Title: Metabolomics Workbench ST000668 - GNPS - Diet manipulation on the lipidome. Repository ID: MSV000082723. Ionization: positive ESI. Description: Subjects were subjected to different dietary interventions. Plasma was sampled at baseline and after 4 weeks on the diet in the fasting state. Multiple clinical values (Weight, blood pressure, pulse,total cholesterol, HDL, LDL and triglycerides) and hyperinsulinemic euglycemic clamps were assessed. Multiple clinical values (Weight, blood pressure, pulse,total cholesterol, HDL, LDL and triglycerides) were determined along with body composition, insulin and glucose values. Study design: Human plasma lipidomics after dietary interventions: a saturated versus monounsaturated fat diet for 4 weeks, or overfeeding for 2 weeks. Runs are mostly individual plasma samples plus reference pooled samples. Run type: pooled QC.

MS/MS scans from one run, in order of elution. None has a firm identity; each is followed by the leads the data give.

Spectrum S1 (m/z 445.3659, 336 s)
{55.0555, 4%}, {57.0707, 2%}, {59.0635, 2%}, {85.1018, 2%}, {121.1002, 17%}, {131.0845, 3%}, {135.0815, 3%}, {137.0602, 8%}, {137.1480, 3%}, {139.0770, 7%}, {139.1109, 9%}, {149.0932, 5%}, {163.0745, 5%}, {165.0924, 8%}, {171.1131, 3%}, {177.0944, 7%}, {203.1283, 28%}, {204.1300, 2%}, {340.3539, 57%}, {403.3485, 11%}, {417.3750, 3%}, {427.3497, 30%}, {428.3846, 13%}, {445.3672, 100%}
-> Tentative composition C29H49O3+. This spectrum alone may not be enough to confirm it.

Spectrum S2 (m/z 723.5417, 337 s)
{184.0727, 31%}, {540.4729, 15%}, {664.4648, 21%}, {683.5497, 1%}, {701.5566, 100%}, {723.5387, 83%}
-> Ion formula C39H77N2NaO6P+; adduct and structure open.

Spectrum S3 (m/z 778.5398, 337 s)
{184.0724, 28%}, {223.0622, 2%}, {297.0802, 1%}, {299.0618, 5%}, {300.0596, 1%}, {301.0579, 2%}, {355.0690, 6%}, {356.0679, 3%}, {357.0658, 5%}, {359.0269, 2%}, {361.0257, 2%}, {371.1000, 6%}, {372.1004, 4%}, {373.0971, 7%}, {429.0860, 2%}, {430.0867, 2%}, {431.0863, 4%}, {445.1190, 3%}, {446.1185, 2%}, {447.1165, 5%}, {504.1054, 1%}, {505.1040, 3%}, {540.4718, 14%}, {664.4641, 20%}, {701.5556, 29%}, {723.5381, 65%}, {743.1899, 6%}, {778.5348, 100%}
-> Tentative composition C44H77NO8P+. A better scan would help confirm this.

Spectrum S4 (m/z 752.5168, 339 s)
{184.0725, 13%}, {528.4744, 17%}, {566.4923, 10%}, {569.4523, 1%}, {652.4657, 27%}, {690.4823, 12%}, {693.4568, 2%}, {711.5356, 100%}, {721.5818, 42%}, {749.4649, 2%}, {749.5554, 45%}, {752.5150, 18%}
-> Ion formula C40H76NNaO8P+; adduct and structure open. Another ion of the same compound would help confirm this. Much of the strong signal is not assigned to this ion.

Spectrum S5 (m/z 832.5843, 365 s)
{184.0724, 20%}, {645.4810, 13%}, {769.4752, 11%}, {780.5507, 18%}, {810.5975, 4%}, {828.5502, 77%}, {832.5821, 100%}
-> Tentative composition C48H83NO8P+.

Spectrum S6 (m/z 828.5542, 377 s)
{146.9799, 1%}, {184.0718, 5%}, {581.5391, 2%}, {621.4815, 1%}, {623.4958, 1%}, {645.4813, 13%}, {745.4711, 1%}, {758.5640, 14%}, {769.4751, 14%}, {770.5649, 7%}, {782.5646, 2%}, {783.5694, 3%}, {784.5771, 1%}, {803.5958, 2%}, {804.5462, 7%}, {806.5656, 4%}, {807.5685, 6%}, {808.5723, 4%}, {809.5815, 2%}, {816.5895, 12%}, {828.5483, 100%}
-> Tentative composition C48H79NO8P+. A better scan would help confirm this.

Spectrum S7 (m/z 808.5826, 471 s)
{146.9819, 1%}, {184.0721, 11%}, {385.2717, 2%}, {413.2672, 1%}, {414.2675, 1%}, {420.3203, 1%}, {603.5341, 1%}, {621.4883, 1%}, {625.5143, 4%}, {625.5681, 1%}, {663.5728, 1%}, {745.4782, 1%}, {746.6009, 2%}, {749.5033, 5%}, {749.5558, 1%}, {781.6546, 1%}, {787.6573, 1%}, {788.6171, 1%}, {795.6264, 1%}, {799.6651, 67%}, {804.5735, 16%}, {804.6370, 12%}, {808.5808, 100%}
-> Tentative composition C44H84NNaO8P+.

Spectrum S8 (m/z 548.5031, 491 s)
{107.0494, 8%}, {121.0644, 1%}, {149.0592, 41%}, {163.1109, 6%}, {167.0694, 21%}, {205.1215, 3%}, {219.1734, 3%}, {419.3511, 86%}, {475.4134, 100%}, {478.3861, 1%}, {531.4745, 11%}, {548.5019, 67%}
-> Likely Irganox 1076, CCCCCCCCCCCCCCCCCCOC(=O)CCc1cc(C(C)(C)C)c(O)c(C(C)(C)C)c1 or a close isomer (C35H62O3, [M+NH4]+).
Possible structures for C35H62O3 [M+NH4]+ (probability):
  Irganox 1076, CCCCCCCCCCCCCCCCCCOC(=O)CCc1cc(C(C)(C)C)c(O)c(C(C)(C)C)c1, p=0.77
  octadecyl 3-(2,3-ditert-butyl-4-hydroxyphenyl)propanoate, CCCCCCCCCCCCCCCCCCOC(=O)CCc1ccc(O)c(C(C)(C)C)c1C(C)(C)C, p=0.03
  none of these, p=0.20
Peak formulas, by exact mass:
  107.0494 = C7H7O+
  149.0592 = C9H9O2+
  163.1109 = C11H15O+
  167.0694 = C9H11O3+
  419.3511 = C27H47O3+
  475.4134 = C31H55O3+ loss of C4H11N
  531.4745 = C35H63O3+ loss of NH3
  548.5019 = C35H66NO3+ (precursor)

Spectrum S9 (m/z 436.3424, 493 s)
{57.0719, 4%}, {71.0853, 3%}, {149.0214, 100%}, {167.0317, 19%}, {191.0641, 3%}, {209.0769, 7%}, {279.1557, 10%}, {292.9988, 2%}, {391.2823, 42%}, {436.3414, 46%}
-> Ion formula C26H46NO4+; adduct and structure open. A better scan would help confirm this. Much of the strong signal is not assigned to this ion.

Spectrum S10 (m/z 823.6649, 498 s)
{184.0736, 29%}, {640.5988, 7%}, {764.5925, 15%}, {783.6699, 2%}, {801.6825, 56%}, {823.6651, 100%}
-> Tentative composition C46H93N2NaO6P+.

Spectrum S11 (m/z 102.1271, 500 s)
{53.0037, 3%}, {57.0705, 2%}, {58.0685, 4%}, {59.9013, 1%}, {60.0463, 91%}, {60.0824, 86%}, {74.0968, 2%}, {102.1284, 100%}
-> Tentative composition C6H16N+. Much of the strong signal is not assigned to this ion.

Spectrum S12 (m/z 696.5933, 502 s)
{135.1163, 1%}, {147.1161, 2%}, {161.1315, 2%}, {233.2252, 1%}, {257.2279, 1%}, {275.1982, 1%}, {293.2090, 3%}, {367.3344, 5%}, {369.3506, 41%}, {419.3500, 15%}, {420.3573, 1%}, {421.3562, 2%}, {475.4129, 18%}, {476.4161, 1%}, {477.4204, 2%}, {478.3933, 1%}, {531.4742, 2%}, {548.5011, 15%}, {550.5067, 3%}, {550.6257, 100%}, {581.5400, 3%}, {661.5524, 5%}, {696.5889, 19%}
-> Ion formula C45H78NO4+; adduct and structure open.

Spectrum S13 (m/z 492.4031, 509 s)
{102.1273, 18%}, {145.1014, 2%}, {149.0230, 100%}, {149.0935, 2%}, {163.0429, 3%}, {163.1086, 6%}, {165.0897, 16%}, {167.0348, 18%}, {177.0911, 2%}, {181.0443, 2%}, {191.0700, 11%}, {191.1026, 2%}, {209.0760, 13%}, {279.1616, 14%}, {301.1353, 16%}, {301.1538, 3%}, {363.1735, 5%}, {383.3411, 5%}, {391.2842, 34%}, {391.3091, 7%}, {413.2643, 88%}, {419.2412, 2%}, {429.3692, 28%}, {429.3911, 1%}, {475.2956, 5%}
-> Tentative composition C30H54NO4+. Possibly formed in the source.
Peak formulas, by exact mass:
  102.1273 = C6H16N+
  149.0230 = C8H5O3+
  165.0897 = C10H13O2+
  191.0700 = C11H11O3+
  391.2842 = C24H39O4+
  429.3692 = C29H49O2+ loss of CH5NO2

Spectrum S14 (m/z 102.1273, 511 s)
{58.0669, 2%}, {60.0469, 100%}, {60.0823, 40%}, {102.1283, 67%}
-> Tentative composition C6H16N+. Much of the strong signal is not assigned to this ion.

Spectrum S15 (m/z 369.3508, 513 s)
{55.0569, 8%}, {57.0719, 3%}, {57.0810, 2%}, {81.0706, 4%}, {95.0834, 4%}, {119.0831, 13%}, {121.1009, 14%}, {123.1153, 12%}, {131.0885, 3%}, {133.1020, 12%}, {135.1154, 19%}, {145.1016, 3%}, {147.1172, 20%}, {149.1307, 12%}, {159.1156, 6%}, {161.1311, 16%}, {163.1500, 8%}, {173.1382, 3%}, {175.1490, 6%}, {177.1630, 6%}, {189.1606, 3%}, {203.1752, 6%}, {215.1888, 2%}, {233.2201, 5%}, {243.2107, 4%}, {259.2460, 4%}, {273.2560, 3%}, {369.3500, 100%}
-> Tentative composition C27H45+. A better scan would help confirm this.

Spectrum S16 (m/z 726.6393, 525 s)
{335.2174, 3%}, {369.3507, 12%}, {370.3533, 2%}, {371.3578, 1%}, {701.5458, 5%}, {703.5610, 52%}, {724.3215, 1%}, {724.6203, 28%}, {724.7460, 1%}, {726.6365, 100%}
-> Tentative composition C47H84NO4+. A better scan would help confirm this.

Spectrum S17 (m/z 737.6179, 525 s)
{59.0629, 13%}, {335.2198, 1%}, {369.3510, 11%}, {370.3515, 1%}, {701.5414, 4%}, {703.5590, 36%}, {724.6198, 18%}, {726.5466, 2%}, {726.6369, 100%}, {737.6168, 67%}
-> Tentative composition C47H81N2O4+. Another ion of the same compound would help confirm this. Much of the strong signal is not assigned to this ion.

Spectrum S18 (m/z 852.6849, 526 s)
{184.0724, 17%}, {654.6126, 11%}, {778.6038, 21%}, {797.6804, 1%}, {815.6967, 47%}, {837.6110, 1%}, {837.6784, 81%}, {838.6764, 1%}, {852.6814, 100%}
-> Tentative composition C50H95NO7P+. A better scan would help confirm this.

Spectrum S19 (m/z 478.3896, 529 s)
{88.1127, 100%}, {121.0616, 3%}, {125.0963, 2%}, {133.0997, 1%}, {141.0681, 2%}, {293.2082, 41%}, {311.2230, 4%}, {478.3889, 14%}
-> Tentative composition C29H52NO4+.
Peak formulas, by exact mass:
  88.1127 = C5H14N+
  478.3889 = C29H52NO4+ (precursor)
